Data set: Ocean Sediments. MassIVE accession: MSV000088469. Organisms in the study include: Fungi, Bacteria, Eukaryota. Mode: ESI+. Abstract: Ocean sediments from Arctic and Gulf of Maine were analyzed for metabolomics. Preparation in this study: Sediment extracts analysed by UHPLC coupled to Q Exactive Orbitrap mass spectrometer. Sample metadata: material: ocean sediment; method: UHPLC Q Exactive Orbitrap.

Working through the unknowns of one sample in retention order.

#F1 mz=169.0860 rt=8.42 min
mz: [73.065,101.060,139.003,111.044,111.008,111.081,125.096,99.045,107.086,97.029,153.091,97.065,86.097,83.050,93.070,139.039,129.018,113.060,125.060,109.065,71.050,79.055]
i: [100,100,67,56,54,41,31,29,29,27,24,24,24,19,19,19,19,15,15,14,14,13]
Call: Mass differences fit CO2 to 125.096, C2H4O2 to 109.065. By mass alone: 139.039 C7H7O3+, 125.096 C8H13O+, 125.060 C7H9O2+, 113.060 C6H9O2+, 111.081 C7H11O+, 111.044 C6H7O2+, 111.008 C5H3O3+, 109.065 C7H9O+, 107.086 C8H11+, 101.060 C5H9O2+, 99.045 C5H7O2+, 97.065 C6H9O+, 97.029 C5H5O2+, 93.070 C7H9+, 83.050 C5H7O+, 79.055 C6H7+, 73.065 C4H9O+.

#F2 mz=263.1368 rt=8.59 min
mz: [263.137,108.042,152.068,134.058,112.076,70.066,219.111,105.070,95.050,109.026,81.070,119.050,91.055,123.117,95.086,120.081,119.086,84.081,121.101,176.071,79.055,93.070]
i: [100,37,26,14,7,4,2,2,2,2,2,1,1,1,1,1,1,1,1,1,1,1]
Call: Ion formula probably C12H20N2NaO3+. (p = 0.70).
Fragment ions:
70.066 C4H8N+
81.070 C6H9+
95.050 C6H7O+
105.070 C8H9+
108.042 C4H7NNaO+
109.026 C4H6NaO2+
112.076 C6H10NO+
134.058 C6H9NNaO+
152.068 C6H11NNaO2+
219.111 C10H16N2NaO2+
263.137 precursor
Possible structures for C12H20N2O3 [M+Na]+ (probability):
28% 1-[1-[1-(2-oxopyrrolidin-1-yl)ethoxy]ethyl]pyrrolidin-2-one, CC(OC(C)N1CCCC1=O)N1CCCC1=O
7% C=C(C)C(=O)NC(C)OC(C)NC(=O)C(=C)C
65% not listed

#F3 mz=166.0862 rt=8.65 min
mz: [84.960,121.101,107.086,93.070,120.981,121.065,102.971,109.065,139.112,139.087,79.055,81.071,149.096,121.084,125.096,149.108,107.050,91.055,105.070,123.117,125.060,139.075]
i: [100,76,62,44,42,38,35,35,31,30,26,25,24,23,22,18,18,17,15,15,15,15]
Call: The ion is C9H12NO2+. Much of the strong signal is not assigned to this ion.

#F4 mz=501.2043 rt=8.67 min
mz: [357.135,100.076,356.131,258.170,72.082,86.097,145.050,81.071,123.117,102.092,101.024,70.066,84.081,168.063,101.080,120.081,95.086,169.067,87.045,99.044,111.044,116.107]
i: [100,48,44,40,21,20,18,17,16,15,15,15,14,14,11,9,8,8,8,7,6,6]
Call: By mass alone: 145.050 C6H9O4+, 123.117 C9H15+, 120.081 C8H10N+, 116.107 C6H14NO+, 111.044 C6H7O2+, 102.092 C5H12NO+, 101.024 C4H5O3+, 100.076 C5H10NO+, 99.044 C5H7O2+, 95.086 C7H11+, 87.045 C4H7O2+, 86.097 C5H12N+. Commonly read as 86.097 (leucine or isoleucine immonium), though other structures fit.

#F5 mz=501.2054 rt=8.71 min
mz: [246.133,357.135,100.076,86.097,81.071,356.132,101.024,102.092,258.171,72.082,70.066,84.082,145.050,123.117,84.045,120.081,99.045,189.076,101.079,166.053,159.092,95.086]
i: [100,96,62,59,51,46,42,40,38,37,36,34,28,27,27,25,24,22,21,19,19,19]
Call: By mass alone: 159.092 C10H11N2+, 145.050 C6H9O4+, 123.117 C9H15+, 120.081 C8H10N+, 102.092 C5H12NO+, 101.024 C4H5O3+, 100.076 C5H10NO+, 99.045 C5H7O2+, 95.086 C7H11+, 86.097 C5H12N+, 84.045 C4H6NO+, 81.071 C6H9+. Commonly read as 159.092 (tryptophan immonium), 120.081 (phenylalanine immonium), 86.097 (leucine or isoleucine immonium), though other structures fit.

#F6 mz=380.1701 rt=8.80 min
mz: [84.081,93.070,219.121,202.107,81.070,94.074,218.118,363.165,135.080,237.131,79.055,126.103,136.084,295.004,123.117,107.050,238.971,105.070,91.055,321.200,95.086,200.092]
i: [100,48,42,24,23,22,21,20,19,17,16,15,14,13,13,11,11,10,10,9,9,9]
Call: Ion formula probably C19H26NO7+. (p = 0.77).
Fragment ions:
79.055 C6H7+
81.070 C6H9+
84.081 C5H10N+
91.055 C7H7+
93.070 C7H9+
95.086 C7H11+
105.070 C8H9+
107.050 C7H7O+
123.117 C9H15+
135.080 C9H11O+
200.092 C9H14NO4+
202.107 C9H16NO4+
218.118 C13H16NO2+

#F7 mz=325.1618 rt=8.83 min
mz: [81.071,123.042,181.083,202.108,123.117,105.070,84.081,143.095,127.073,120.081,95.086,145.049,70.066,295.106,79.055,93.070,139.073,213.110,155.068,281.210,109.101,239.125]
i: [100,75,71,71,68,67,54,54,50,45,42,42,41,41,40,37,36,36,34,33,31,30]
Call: By mass alone: 123.117 C9H15+, 120.081 C8H10N+, 109.101 C8H13+, 105.070 C8H9+, 95.086 C7H11+, 93.070 C7H9+, 84.081 C5H10N+, 81.071 C6H9+, 79.055 C6H7+. Commonly read as 120.081 (phenylalanine immonium), 84.081 (lysine or pipecolate immonium), though other structures fit.

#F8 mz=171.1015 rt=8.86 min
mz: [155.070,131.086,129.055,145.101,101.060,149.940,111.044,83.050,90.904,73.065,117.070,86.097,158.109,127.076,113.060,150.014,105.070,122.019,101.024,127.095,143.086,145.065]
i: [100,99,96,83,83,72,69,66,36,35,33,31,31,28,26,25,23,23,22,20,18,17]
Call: Mass differences fit C3H6 to 129.055, 3 H2O to 117.070. By mass alone: 155.070 C8H11O3+, 129.055 C6H9O3+, 127.076 C7H11O2+, 113.060 C6H9O2+, 111.044 C6H7O2+, 105.070 C8H9+, 101.060 C5H9O2+, 101.024 C4H5O3+, 83.050 C5H7O+.
